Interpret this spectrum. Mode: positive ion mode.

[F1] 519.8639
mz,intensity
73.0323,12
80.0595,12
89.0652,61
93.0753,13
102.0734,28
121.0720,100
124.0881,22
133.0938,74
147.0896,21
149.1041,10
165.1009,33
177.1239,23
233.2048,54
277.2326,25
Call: No confident match or formula. Retention 392 s.

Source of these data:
Organism or sample type: Homo sapiens
MS platform: maXis
Preparation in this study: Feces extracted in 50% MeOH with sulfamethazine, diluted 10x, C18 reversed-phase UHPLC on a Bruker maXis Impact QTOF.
Run details: clinical group: HIV infection with opioid and methamphetamine addiction; treatment: no buffer; method: C18 RP-UHPLC, Bruker maXis Impact; extract: 50% methanol; material: feces
Data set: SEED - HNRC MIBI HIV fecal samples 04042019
